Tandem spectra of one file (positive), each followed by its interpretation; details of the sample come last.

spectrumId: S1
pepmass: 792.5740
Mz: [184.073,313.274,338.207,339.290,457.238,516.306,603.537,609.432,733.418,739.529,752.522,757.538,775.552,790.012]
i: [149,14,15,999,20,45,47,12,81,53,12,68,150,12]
assignment: ["C5H15NO4P+",null,null,"C21H39O3+",null,null,"C39H71O4+",null,null,"C42H76O8P+",null,"C42H78O9P+","C42H80O10P+",null]
Interpretation: Ion C42H83NO10P+, likely [M+NH4]+ of C42H79O10P; structure open. Likely class: Glycerophospholipids. This scan alone may not settle the call. Retention time: 5.7 min.

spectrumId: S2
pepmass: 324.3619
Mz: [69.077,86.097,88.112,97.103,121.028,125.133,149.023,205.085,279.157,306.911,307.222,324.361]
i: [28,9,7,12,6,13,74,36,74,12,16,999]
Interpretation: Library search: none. No formula scored well. By mass alone: 125.133 C9H17+, 88.112 C5H14N+. Retention time: 5.2 min.

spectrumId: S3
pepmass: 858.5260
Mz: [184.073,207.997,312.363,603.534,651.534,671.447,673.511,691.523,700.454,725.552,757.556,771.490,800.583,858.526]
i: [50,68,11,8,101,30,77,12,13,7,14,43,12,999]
assignment: [null,"C3H8NNaO6P+","C21H46N+",null,null,null,null,null,null,null,null,"C43H73NaO8P+",null,"precursor"]
Interpretation: Ion C46H78NNaO10P+, likely [M+Na]+ of C46H78NO10P; structure open. Likely class: Glycerophospholipids. Retention time: 5.9 min.

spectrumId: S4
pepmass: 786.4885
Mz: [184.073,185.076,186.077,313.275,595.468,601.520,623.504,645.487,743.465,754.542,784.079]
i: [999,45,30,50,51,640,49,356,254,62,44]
assignment: ["C5H15NO4P+",null,null,null,null,"C39H69O4+",null,"C36H70O7P+",null,null,null]
Interpretation: A weak lead: PS 35:4;O, C41H72NO11P, [M+H]+. Retention time: 6.1 min.

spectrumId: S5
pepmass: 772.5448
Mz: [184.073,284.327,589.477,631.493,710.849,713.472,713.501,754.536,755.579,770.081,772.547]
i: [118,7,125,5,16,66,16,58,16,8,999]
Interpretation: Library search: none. No formula scored well. Neutral losses: H2O to 754.536, C3H9N to 713.472. Retention time: 4.8 min.

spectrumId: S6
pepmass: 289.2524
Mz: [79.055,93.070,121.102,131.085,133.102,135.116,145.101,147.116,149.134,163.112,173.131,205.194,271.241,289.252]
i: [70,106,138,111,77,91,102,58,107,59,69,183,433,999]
assignment: ["C6H7+","C7H9+",null,"C10H11+","C10H13+","C10H15+","C11H13+","C11H15+",null,"C11H15O+",null,"C15H25+","C20H31+","precursor"]
Interpretation: A weak lead: FA 20:3, C20H34O2, [M+H-H2O]+. Retention time: 7.9 min.

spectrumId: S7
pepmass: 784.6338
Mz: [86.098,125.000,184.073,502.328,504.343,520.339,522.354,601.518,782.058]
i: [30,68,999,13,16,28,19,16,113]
assignment: [null,"C2H6O4P+","C5H15NO4P+",null,null,null,null,null,null]
Interpretation: Best ion formula, uncertain: C44H87N3O6P+. This ion alone may not settle the call. Retention time: 6.4 min.

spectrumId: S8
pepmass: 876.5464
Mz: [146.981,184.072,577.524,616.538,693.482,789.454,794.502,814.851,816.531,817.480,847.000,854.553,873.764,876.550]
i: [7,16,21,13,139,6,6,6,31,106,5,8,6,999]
assignment: ["C2H5NaO4P+",null,"C40H67NO+•",null,null,null,null,null,null,"C47H71NaO8P+",null,null,null,"precursor"]
Interpretation: Ion C50H80NNaO8P+, likely [M+Na]+ of C50H80NO8P; structure open. Retention time: 5.8 min.

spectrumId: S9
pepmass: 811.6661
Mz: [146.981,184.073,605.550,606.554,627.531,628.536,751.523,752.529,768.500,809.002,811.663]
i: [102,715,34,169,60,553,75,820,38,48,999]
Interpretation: Composition C47H92N2O6P+; not identified further. Retention time: 7.6 min.

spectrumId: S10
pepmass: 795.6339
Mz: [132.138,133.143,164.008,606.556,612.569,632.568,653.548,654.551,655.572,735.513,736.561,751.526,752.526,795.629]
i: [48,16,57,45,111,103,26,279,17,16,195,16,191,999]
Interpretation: Composition C44H89N2NaO6P+; not identified further. This scan alone may not settle the call. Retention time: 7.6 min.

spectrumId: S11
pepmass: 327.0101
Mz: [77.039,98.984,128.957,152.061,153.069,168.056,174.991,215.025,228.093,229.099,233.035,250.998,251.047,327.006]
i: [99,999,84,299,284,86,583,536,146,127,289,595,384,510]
assignment: ["C6H5+",null,null,null,null,null,null,null,null,null,null,null,null,"precursor"]
Interpretation: Ion C9H19Cl3O4P+, likely [M+H]+ of C9H18Cl3O4P; structure open. Likely class: Organic phosphoric acids and derivatives. This scan alone may not settle the call. Retention time: 4.5 min.
Structure candidates for C9H18Cl3O4P [M+H]+, most likely first: Tris(1-chloro-2-propyl)phosphate, CC(CCl)OP(=O)(OC(C)CCl)OC(C)CCl 0.24; Tris(3-chloropropyl) phosphate, O=P(OCCCCl)(OCCCCl)OCCCCl 0.03; other 0.73

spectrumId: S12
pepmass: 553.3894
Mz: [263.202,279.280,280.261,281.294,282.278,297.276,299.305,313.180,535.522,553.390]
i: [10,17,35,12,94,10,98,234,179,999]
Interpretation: Composition C30H58NaO5S+; not identified further. This ion alone may not settle the call. Retention time: 5.8 min.

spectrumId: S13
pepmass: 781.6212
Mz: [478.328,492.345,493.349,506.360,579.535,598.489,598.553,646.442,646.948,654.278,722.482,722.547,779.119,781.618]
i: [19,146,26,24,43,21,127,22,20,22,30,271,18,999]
assignment: [null,"C25H51NO6P+",null,null,null,null,null,null,null,null,null,"C40H78NNaO6P+",null,"precursor"]
Interpretation: Ion C43H87N2NaO6P+, likely [M+Na]+ of C43H87N2O6P; structure open. Likely class: Sphingolipids. Retention time: 7.3 min.

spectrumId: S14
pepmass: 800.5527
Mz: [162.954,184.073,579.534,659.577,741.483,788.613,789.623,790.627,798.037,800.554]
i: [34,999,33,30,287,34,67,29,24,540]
assignment: [null,null,null,null,"C42H71NaO7P+",null,null,null,null,"precursor"]
Interpretation: Best ion formula, uncertain: C45H80NNaO7P+. This ion alone may not settle the call. Retention time: 7.3 min.

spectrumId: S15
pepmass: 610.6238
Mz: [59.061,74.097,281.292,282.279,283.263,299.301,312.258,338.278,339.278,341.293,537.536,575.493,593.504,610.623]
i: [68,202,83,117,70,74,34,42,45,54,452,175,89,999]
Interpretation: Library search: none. No formula scored well. By mass alone: 74.097 C4H12N+, 59.061 C2H7N2+. Retention time: 7.2 min.

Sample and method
Organism or sample type: Homo sapiens
Genotype: GCKR wild type overexpression
Dose: 200 uM
Time: 24 h
Medium: delipidated serum DMEM
Treatment: oleic acid
Method: QTOF positive mode
Strain: Huh7 Lok cell line
Material: cells
Dataset: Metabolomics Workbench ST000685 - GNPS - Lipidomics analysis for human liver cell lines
Tags: Metabolomics Workbench, ST000685, MS analysis
